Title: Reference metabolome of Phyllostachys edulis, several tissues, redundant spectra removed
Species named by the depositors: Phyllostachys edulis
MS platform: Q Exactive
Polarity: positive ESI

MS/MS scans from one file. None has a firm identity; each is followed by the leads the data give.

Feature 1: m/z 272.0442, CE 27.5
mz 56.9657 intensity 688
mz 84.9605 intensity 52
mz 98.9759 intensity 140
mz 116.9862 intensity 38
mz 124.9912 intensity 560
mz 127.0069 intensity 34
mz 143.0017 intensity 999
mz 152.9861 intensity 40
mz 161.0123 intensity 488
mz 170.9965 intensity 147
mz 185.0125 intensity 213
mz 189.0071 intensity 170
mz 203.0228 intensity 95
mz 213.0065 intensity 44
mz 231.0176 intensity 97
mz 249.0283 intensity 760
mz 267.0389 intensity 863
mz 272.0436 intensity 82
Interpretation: Probably not a sample metabolite as such: calcium adduct ion, CaC9H14NO6+.

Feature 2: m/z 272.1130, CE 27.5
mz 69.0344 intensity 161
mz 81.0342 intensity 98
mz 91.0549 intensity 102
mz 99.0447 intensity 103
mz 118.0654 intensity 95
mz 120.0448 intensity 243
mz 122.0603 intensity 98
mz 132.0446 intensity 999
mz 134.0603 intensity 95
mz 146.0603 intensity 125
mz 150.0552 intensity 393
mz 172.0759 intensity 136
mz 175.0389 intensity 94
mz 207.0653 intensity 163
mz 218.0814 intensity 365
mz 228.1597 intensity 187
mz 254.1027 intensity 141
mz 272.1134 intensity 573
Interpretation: Tentatively O=C(O)c1ccccc1NCC(O)C(O)C(O)CO (C12H17NO6, [M+H]+). Class: Benzene and substituted derivatives.
Annotated peaks: 272.1134: precursor; 254.1027: C12H16NO5+ loss of H2O; 218.0814: C12H12NO3+ loss of 3 H2O; 207.0653: C11H11O4+ loss of CH7NO2; 175.0389: C10H7O3+ loss of C2H11NO3; 172.0759: C11H10NO+; 150.0552: C8H8NO2+; 146.0603: C9H8NO+; 134.0603: C8H8NO+; 132.0446: C8H6NO+; 122.0603: C7H8NO+; 120.0448: C7H6NO+; 118.0654: C8H8N+; 99.0447: C5H7O2+; 91.0549: C7H7+; 81.0342: C5H5O+; 69.0344: C4H5O+
Chance of each structure for C12H17NO6 [M+H]+: O=C(O)c1ccccc1NCC(O)C(O)C(O)CO, p=0.65; none of these, p=0.35

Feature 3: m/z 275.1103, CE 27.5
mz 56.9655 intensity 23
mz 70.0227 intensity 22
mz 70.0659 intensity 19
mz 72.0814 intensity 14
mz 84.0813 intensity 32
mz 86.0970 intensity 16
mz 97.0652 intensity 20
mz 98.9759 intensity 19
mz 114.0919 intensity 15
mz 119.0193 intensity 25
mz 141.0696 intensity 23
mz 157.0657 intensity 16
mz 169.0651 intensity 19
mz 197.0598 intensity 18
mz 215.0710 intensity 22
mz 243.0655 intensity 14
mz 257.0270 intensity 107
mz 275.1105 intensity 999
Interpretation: Low-mass fragments fit 114.0919 C6H12NO+, 97.0652 C6H9O+, 86.0970 C5H12N+, 84.0813 C5H10N+.
